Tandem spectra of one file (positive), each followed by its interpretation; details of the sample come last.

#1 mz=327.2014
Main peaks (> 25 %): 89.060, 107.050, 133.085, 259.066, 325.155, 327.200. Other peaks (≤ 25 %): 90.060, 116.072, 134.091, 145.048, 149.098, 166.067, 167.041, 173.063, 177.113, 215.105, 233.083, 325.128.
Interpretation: Tentatively heptaethylene glycol, OCCOCCOCCOCCOCCOCCOCCO (C14H30O8, [M+H]+). tR 120 s.

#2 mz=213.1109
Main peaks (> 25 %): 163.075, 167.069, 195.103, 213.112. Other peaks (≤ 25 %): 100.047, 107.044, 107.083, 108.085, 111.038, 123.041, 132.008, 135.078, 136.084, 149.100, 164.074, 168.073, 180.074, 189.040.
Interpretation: Tentatively 4-(3-hydroxypropyl)-2,6-dimethoxyphenol, COc1cc(CCCO)cc(OC)c1O (C11H16O4, [M+H]+). Likely class: Phenols. This scan alone may not settle the call. tR 120 s.
Possible structures for C11H16O4 [M+H]+ (probability): 0.53 4-(3-hydroxypropyl)-2,6-dimethoxyphenol, COc1cc(CCCO)cc(OC)c1O; 0.47 none of these
Peak formulas, by exact mass: 163.075 C10H11O2+ (loss of CH6O2); 167.069 C9H11O3+ (loss of C2H6O); 213.112 C11H17O4+ precursor

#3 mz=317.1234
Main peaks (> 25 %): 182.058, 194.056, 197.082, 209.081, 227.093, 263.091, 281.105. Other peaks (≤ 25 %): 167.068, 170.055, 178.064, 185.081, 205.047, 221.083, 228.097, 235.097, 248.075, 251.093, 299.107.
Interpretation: Ion formula probably C14H21O8+. This scan alone may not settle the call. tR 115 s.

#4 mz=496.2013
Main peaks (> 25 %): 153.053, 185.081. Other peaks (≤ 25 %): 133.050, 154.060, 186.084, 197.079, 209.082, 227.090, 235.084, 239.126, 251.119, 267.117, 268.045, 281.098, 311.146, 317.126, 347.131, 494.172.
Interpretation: Tentatively Kelampayoside A, COc1cc(OC2OC(COC3OCC(O)(CO)C3O)C(O)C(O)C2O)cc(OC)c1OC or a related isomer (C20H30O13, [M+NH4]+). tR 117 s.
Possible structures for C20H30O13 [M+NH4]+ (probability): 0.14 COc1cc(OC2OC(COC3OCC(O)C(O)C3O)C(O)C(O)C2O)cc(OC)c1OC; 0.09 COc1cc(OC2OC(COC3OC(CO)C(O)C3O)C(O)C(O)C2O)cc(OC)c1OC; 0.04 Kelampayoside A, COc1cc(OC2OC(COC3OCC(O)(CO)C3O)C(O)C(O)C2O)cc(OC)c1OC; 0.73 none of these
Peak formulas, by exact mass: 133.050 C5H9O4+; 185.081 C9H13O4+; 227.090 C11H15O5+; 268.045 C11H10NO7+; 317.126 C17H19NO5+•

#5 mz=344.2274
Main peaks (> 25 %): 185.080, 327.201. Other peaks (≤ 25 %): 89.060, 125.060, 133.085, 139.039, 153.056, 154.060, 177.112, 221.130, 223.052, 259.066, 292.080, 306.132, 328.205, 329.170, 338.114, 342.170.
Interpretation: Likely heptaethylene glycol, OCCOCCOCCOCCOCCOCCOCCO (C14H30O8, [M+NH4]+). Likely class: Organooxygen compounds. tR 120 s.
Possible structures for C14H30O8 [M+NH4]+ (probability): 0.88 heptaethylene glycol, OCCOCCOCCOCCOCCOCCOCCO; 0.12 none of these
Peak formulas, by exact mass: 89.060 C4H9O2+; 125.060 C7H9O2+; 133.085 C6H13O3+; 139.039 C7H7O3+; 185.080 C9H13O4+ (loss of C5H21NO4); 327.201 C14H31O8+ (loss of NH3)

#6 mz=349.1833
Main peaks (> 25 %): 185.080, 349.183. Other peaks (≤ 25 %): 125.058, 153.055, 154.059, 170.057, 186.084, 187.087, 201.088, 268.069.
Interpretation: Tentatively heptaethylene glycol, OCCOCCOCCOCCOCCOCCOCCO (C14H30O8, [M+Na]+). Likely class: Organooxygen compounds. This ion alone may not settle the call. tR 119 s.
Peak formulas, by exact mass: 153.055 C8H9O3+ (loss of C6H21NaO5); 185.080 C9H13O4+ (loss of C5H17NaO4); 349.183 C14H30NaO8+ precursor

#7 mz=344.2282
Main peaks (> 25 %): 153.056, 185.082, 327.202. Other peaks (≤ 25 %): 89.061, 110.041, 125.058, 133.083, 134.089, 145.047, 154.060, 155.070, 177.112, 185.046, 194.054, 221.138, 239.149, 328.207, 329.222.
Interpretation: Ion formula probably C14H34NO8+. This scan alone may not settle the call. tR 121 s.

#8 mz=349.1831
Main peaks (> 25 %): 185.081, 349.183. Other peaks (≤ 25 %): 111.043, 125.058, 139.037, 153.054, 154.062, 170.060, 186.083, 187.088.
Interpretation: Tentatively heptaethylene glycol, OCCOCCOCCOCCOCCOCCOCCO (C14H30O8, [M+Na]+). Likely class: Organooxygen compounds. This ion alone may not settle the call. tR 121 s.
Peak formulas, by exact mass: 153.054 C8H9O3+ (loss of C6H21NaO5); 185.081 C9H13O4+ (loss of C5H17NaO4); 349.183 C14H30NaO8+ precursor

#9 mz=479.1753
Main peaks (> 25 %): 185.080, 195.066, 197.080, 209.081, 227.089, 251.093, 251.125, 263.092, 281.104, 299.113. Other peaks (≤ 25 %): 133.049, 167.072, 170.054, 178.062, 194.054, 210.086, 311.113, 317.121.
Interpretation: Likely Kelampayoside A, COc1cc(OC2OC(COC3OCC(O)(CO)C3O)C(O)C(O)C2O)cc(OC)c1OC or a close isomer (C20H30O13, [M+H]+). Likely class: Organooxygen compounds. tR 114 s.
Possible structures for C20H30O13 [M+H]+ (probability): 0.23 Kelampayoside A, COc1cc(OC2OC(COC3OCC(O)(CO)C3O)C(O)C(O)C2O)cc(OC)c1OC; 0.03 COc1cc(OC2OC(COC3OCC(O)C(O)C3O)C(O)C(O)C2O)cc(OC)c1OC; 0.74 none of these
Peak formulas, by exact mass: 133.049 C5H9O4+; 178.062 C10H10O3+•; 185.080 C9H13O4+; 197.080 C10H13O4+; 209.081 C11H13O4+; 263.092 C14H15O5+; 299.113 C14H19O7+ (loss of C6H12O6); 311.113 C15H19O7+ (loss of C5H12O6); 317.121 C14H21O8+ (loss of C6H10O5)

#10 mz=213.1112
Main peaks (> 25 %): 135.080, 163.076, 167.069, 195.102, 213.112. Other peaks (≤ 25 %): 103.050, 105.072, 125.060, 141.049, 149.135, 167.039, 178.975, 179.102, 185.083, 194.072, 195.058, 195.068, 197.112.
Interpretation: Tentatively 4-(3-hydroxypropyl)-2,6-dimethoxyphenol, COc1cc(CCCO)cc(OC)c1O (C11H16O4, [M+H]+). Likely class: Phenols. This scan alone may not settle the call. tR 119 s.
Possible structures for C11H16O4 [M+H]+ (probability): 0.58 4-(3-hydroxypropyl)-2,6-dimethoxyphenol, COc1cc(CCCO)cc(OC)c1O; 0.42 none of these
Peak formulas, by exact mass: 125.060 C7H9O2+ (loss of C4H8O2); 135.080 C9H11O+ (loss of C2H6O3); 163.076 C10H11O2+ (loss of CH6O2); 167.069 C9H11O3+ (loss of C2H6O); 195.102 C11H15O3+ (loss of H2O); 213.112 C11H17O4+ precursor

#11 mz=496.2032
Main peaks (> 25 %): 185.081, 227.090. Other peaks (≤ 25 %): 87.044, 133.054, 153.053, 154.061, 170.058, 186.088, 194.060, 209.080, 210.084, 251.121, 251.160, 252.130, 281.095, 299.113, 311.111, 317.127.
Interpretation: Tentatively Kelampayoside A, COc1cc(OC2OC(COC3OCC(O)(CO)C3O)C(O)C(O)C2O)cc(OC)c1OC or a related isomer (C20H30O13, [M+NH4]+). tR 118 s.
Possible structures for C20H30O13 [M+NH4]+ (probability): 0.13 COc1cc(OC2OC(COC3OCC(O)C(O)C3O)C(O)C(O)C2O)cc(OC)c1OC; 0.08 COc1cc(OC2OC(COC3OC(CO)C(O)C3O)C(O)C(O)C2O)cc(OC)c1OC; 0.08 Kelampayoside A, COc1cc(OC2OC(COC3OCC(O)(CO)C3O)C(O)C(O)C2O)cc(OC)c1OC; 0.71 none of these
Peak formulas, by exact mass: 87.044 C4H7O2+; 153.053 C8H9O3+; 170.058 C8H10O4+•; 185.081 C9H13O4+; 194.060 C13H8NO+; 209.080 C11H13O4+; 227.090 C11H15O5+; 299.113 C14H19O7+ (loss of C6H15NO6)

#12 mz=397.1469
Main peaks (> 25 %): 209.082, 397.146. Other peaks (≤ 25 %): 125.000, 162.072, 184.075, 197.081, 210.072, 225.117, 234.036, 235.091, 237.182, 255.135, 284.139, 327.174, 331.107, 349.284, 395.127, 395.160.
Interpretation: Ion formula probably C17H26NaO9+. This scan alone may not settle the call. tR 117 s.

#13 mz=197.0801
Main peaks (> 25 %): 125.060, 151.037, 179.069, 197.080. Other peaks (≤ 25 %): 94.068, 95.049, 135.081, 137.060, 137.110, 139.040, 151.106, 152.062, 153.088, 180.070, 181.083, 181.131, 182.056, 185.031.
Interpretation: The ion is C10H13O4+. This scan alone may not settle the call. tR 111 s.

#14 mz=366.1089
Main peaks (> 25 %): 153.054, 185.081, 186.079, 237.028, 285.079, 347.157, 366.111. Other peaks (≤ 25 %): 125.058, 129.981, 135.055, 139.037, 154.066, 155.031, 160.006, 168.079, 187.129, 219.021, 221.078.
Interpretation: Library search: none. No formula scored well. Low-mass fragments fit 153.054 C8H9O3+. tR 111 s.

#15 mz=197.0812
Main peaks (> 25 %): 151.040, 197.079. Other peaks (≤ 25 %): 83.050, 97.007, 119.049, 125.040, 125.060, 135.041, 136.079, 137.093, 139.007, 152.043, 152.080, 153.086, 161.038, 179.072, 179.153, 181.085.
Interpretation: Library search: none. No formula scored well. Neutral losses: C2H6O to 151.040. Low-mass fragments fit 125.060 C7H9O2+, 83.050 C5H7O+. tR 109 s.
